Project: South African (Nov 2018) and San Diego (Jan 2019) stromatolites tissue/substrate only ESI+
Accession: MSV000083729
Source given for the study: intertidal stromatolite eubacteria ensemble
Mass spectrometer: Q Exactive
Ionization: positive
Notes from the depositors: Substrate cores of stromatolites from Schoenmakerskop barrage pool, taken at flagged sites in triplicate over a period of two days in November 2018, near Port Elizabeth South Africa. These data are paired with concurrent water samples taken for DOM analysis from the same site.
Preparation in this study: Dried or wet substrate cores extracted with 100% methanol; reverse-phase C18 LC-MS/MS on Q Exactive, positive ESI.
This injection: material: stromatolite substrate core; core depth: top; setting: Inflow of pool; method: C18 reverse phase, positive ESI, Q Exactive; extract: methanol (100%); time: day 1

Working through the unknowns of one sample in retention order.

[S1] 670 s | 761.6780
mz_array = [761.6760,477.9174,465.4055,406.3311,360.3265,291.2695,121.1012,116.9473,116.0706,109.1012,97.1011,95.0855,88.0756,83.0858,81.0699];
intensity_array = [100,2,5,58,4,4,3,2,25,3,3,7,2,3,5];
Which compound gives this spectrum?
Small ions: 116.0706 C5H10NO2+, 97.1011 C7H13+, 95.0855 C7H11+, 83.0858 C6H11+, 81.0699 C6H9+. No confident formula. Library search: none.

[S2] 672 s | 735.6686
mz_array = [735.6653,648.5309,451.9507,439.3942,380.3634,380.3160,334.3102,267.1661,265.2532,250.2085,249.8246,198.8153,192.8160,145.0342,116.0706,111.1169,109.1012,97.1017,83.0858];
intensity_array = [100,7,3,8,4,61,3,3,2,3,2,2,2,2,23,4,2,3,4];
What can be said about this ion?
Small ions: 116.0706 C5H10NO2+, 111.1169 C8H15+, 97.1017 C7H13+, 83.0858 C6H11+. No confident formula. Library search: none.

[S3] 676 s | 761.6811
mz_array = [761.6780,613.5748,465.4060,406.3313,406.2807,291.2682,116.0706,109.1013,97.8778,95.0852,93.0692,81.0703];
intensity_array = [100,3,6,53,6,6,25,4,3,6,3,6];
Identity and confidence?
Small ions: 116.0706 C5H10NO2+, 109.1013 C8H13+, 95.0852 C7H11+, 81.0703 C6H9+. No confident formula. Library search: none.

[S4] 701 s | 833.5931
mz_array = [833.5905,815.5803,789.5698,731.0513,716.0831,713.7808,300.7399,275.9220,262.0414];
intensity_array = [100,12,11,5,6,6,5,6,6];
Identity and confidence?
Ion formula probably C52H81O8+.

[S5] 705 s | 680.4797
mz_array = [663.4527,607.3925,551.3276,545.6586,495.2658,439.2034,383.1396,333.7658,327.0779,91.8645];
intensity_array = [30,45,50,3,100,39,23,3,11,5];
ion = ["C42H64O4P+ (NH3 lost)","C38H56O4P+ (C4H11N lost)","C34H48O4P+","","C30H40O4P+","C26H32O4P+","C22H24O4P+","","C18H16O4P+",""]
What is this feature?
Likely Tris(2,4-di-tert-butylphenyl)phosphate, CC(C)(C)c1ccc(OP(=O)(Oc2ccc(C(C)(C)C)cc2C(C)(C)C)Oc2ccc(C(C)(C)C)cc2C(C)(C)C)c(C(C)(C)C)c1 (C42H63O4P, [M+NH4]+).
Structure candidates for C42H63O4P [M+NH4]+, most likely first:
  0.84 Tris(2,4-di-tert-butylphenyl)phosphate, CC(C)(C)c1ccc(OP(=O)(Oc2ccc(C(C)(C)C)cc2C(C)(C)C)Oc2ccc(C(C)(C)C)cc2C(C)(C)C)c(C(C)(C)C)c1
  0.16 not listed

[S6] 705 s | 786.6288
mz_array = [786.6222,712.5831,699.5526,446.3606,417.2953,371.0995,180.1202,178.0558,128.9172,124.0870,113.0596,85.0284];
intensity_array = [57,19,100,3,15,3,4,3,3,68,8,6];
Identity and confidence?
Small ions: 124.0870 C6H10N3+, 113.0596 C6H9O2+, 85.0284 C4H5O2+. No confident formula. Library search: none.

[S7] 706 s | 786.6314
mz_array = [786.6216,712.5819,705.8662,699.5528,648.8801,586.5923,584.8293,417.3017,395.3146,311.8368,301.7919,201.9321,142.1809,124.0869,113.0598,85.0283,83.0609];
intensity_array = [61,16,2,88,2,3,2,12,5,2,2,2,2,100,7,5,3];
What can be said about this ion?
Small ions: 124.0869 C6H10N3+, 113.0598 C6H9O2+. No confident formula. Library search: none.

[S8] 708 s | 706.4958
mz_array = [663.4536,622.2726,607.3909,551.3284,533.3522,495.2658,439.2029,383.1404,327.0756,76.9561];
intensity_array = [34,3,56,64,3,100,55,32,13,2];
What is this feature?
No confident formula. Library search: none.

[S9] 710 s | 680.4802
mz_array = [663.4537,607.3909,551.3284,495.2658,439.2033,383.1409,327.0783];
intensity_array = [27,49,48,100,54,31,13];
ion = ["C42H64O4P+ (NH3 lost)","C38H56O4P+ (C4H11N lost)","C34H48O4P+","C30H40O4P+","C26H32O4P+","C22H24O4P+","C18H16O4P+"]
What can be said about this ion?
Likely Tris(2,4-di-tert-butylphenyl)phosphate, CC(C)(C)c1ccc(OP(=O)(Oc2ccc(C(C)(C)C)cc2C(C)(C)C)Oc2ccc(C(C)(C)C)cc2C(C)(C)C)c(C(C)(C)C)c1 (C42H63O4P, [M+NH4]+). Likely class: Organic phosphoric acids and derivatives.
Structure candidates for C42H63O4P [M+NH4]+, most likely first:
  0.84 Tris(2,4-di-tert-butylphenyl)phosphate, CC(C)(C)c1ccc(OP(=O)(Oc2ccc(C(C)(C)C)cc2C(C)(C)C)Oc2ccc(C(C)(C)C)cc2C(C)(C)C)c(C(C)(C)C)c1
  0.16 not listed

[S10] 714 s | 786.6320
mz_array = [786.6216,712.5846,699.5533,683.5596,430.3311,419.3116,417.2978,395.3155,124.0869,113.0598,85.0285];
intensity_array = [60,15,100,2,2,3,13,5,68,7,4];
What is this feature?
Small ions: 124.0869 C6H10N3+, 113.0598 C6H9O2+. No confident formula. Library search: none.

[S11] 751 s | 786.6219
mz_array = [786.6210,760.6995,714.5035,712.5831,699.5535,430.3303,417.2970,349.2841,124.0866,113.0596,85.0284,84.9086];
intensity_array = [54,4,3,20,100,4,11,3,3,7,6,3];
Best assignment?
Small ions: 113.0596 C6H9O2+, 85.0284 C4H5O2+. No confident formula. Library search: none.

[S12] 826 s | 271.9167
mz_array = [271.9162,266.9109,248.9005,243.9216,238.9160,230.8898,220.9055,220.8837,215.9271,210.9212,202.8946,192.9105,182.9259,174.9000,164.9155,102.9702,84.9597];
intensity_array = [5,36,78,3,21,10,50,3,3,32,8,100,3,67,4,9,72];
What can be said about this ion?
Likely inorganic or metal-containing ion.

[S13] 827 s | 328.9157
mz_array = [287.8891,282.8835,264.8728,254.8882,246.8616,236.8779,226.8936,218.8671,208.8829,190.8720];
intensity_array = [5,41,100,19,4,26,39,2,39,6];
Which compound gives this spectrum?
Likely inorganic or metal-containing ion.

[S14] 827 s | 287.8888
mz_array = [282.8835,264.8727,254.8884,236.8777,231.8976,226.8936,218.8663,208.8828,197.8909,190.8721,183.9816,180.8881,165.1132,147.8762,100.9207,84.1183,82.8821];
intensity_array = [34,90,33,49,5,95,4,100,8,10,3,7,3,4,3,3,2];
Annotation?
Likely inorganic or metal-containing ion.

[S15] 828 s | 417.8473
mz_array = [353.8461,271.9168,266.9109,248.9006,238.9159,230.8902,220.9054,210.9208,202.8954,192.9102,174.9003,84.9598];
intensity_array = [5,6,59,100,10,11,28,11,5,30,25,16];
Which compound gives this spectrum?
Likely inorganic or metal-containing ion.

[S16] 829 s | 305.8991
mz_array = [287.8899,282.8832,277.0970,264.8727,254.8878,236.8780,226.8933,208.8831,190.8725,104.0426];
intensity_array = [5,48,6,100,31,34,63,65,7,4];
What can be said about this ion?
Likely inorganic or metal-containing ion.

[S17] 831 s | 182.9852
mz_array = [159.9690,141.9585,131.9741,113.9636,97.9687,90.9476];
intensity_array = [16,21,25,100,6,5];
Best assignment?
Likely inorganic or metal-containing ion.

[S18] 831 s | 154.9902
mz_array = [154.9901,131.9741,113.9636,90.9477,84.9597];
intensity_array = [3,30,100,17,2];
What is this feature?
Likely inorganic or metal-containing ion.

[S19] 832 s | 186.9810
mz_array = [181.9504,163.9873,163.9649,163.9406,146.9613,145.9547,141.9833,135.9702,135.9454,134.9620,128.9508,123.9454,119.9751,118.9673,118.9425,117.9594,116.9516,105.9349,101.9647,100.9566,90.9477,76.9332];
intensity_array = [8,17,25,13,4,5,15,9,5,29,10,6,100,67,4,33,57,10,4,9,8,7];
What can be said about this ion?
Likely inorganic or metal-containing ion.

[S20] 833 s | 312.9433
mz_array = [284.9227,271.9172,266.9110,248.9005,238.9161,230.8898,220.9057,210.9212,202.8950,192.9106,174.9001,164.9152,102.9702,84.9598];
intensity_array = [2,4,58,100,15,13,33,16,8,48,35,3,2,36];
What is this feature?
Likely inorganic or metal-containing ion.

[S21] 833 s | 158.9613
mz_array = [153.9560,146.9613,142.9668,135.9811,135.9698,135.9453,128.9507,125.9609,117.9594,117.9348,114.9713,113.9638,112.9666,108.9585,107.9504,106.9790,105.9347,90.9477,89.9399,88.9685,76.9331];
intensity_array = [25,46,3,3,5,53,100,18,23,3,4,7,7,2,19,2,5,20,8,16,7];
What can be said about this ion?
Likely inorganic or metal-containing ion.

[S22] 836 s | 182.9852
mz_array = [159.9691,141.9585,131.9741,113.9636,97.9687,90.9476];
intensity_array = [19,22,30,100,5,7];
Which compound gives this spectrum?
Likely inorganic or metal-containing ion.
